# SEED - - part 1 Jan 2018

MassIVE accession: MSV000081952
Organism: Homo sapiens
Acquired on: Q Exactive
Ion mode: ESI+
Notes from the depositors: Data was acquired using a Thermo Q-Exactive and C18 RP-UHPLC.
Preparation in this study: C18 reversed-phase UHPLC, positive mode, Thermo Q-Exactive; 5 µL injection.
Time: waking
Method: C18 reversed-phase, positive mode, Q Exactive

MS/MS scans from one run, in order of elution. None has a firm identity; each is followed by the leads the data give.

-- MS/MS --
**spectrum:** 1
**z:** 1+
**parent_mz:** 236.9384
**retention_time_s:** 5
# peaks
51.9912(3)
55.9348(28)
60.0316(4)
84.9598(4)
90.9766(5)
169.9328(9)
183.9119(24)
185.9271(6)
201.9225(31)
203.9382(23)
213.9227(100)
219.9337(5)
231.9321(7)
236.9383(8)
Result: Likely inorganic or metal-containing ion.

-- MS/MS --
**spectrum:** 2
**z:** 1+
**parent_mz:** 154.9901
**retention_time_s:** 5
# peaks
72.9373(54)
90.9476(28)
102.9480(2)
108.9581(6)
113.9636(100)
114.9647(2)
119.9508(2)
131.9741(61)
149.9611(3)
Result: Likely inorganic or metal-containing ion.

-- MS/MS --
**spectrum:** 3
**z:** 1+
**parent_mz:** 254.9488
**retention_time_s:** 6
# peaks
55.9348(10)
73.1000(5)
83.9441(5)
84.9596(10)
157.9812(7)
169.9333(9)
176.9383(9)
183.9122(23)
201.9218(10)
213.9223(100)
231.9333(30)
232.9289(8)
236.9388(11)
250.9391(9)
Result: Likely inorganic or metal-containing ion.

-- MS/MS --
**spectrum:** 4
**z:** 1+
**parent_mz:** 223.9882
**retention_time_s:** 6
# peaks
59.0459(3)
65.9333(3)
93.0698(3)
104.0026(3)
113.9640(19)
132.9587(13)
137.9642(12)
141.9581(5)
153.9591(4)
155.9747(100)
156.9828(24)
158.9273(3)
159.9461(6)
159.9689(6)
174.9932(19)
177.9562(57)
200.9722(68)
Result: Likely inorganic or metal-containing ion.

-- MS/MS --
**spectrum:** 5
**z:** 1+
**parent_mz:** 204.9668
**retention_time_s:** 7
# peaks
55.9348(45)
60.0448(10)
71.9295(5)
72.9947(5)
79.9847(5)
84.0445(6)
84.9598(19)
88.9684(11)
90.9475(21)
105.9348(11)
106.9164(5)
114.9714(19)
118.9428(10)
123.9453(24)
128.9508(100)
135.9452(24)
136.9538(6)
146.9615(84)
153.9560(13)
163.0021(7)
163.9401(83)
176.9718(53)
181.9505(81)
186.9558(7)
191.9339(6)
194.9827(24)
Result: Likely inorganic or metal-containing ion.

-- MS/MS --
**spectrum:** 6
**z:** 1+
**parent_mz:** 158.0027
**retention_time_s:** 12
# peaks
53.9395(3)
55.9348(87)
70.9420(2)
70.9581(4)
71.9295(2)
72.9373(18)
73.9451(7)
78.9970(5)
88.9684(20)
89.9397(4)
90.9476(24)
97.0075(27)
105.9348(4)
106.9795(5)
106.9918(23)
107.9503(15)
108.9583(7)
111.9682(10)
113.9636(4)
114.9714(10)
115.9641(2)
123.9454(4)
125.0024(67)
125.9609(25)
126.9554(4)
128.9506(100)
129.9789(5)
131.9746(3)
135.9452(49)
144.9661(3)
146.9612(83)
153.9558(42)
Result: Likely inorganic or metal-containing ion.

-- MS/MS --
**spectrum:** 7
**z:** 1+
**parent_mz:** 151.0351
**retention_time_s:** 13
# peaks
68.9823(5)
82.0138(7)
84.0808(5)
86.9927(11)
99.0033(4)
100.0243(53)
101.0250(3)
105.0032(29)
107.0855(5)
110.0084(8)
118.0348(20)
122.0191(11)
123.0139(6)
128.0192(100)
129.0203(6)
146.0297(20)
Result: Probably not a sample metabolite as such: magnesium adduct ion, MgC5H7N2O2+.

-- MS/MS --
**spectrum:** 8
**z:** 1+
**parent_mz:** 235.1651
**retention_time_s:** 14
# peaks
60.0448(2)
70.0654(9) [C4H8N+]
72.0810(75) [C4H10N+]
73.0843(2)
84.0808(17) [C5H10N+]
86.0964(9) [C5H12N+]
89.1074(2)
96.9217(2)
98.9189(100)
106.9505(3)
114.8932(2)
130.0497(2)
130.0862(3)
146.0807(4) [C6H12NO3+]
147.9770(16)
149.0115(3)
164.1068(3)
177.0611(14)
181.1332(2)
182.1174(26) [C10H16NO2+]
196.8777(4)
198.8758(3)
199.1439(21) [C10H19N2O2+]
200.1280(25) [C10H18NO3+]
217.1549(12) [C10H21N2O3+]
218.1385(5) [C10H20NO4+]
235.1651(23) [C10H23N2O4+ precursor]
Result: Ion C10H23N2O4+, likely [M+H]+ of C10H22N2O4; structure open.
Chance of each structure for C10H22N2O4 [M+H]+: CC(O)C(O)C(O)C(=O)CNCCCCN (in silico), p=6%; CC1OC(O)C(NCCCCN)C(O)C1O (in silico), p=6%; CC1OC(NCCCCN)C(O)C(O)C1O (in silico), p=3%; none of these, p=85%

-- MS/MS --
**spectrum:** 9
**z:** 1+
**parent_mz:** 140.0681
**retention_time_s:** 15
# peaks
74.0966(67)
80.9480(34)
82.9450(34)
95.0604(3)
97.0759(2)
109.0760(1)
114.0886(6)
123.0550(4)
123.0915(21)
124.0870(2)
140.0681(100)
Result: No confident formula. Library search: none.

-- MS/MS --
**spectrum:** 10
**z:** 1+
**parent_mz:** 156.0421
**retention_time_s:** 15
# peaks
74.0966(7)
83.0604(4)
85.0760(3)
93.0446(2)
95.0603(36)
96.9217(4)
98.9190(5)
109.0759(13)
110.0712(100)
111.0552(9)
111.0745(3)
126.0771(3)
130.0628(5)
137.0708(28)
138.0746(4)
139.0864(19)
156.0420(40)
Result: No confident formula. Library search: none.

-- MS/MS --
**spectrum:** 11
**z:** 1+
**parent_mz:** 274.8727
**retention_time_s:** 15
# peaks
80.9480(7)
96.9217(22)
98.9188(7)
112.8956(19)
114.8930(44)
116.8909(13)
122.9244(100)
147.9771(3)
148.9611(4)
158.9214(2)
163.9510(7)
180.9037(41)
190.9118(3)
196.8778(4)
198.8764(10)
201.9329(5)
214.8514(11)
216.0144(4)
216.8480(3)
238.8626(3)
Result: Likely inorganic or metal-containing ion.

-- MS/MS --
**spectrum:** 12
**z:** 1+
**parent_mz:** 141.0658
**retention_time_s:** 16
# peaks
74.0966(4)
81.0448(24) [C4H5N2+]
82.0652(2)
95.0603(17) [C5H7N2+]
97.0760(4)
123.0552(100) [C6H7N2O+]
123.0915(31)
124.0587(5)
141.0656(25) [C6H9N2O2+ precursor]
Result: [M+H]+ of C6H8N2O2; best candidate, uncertain: imidazole propionate, O=C(O)CCc1c[nH]cn1.
Chance of each structure for C6H8N2O2 [M+H]+: imidazole propionate, O=C(O)CCc1c[nH]cn1, p=51%; 2-(1,2-dihydropyrazin-2-yl)acetic acid, O=C(O)CC1C=NC=CN1, p=5%; none of these, p=44%

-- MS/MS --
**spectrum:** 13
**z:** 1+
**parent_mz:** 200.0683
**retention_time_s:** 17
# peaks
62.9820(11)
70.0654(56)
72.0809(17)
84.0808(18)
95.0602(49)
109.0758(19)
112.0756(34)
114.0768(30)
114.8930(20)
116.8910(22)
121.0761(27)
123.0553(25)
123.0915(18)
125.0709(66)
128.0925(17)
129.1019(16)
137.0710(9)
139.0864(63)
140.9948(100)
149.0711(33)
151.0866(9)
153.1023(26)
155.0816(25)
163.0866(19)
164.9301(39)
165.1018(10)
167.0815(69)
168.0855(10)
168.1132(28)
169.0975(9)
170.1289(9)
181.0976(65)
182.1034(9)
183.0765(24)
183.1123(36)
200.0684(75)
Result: Composition C7H15KNO3+; not identified further. This ion alone may not settle the call.

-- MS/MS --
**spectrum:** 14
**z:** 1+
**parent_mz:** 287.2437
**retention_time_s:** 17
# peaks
100.0756(100) [C5H10NO+ from *CCCNC(C)=O]
101.0788(2)
122.9243(4)
171.1490(93) [C9H19N2O+ from *CCCCNCCCNC(C)=O]
172.1527(4)
212.8521(2)
269.2331(4) [C14H29N4O+]
287.2434(21) [C14H31N4O2+ precursor]
Result: [M+H]+ of C14H30N4O2, probably N1,N12-Diacetylspermine, CC(=O)NCCCNCCCCNCCCNC(C)=O.
Chance of each structure for C14H30N4O2 [M+H]+: N1,N12-Diacetylspermine, CC(=O)NCCCNCCCCNCCCNC(C)=O, p=73%; none of these, p=27%

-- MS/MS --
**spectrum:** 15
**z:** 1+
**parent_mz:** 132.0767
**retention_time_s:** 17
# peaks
70.0653(9)
72.0810(7)
86.0964(13)
87.0552(3)
90.0549(100) [C3H8NO2+]
114.0661(3)
114.0912(9)
116.0705(4)
132.0766(60) [C4H10N3O2+ precursor]
Result: [M+H]+ of C4H9N3O2, probably Creatine, CN(CC(=O)O)C(=N)N.
Chance of each structure for C4H9N3O2 [M+H]+: Creatine, CN(CC(=O)O)C(=N)N, p=88%; none of these, p=12%

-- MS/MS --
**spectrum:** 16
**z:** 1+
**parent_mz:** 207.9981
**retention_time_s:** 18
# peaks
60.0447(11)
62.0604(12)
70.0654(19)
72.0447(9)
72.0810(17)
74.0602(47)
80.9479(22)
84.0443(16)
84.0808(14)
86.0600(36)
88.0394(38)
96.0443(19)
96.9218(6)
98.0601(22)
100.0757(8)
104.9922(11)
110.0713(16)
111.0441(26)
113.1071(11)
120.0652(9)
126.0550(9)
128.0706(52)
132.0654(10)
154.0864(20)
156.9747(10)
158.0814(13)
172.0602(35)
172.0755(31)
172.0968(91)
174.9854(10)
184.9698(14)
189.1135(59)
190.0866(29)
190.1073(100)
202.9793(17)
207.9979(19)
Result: No confident formula. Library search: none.
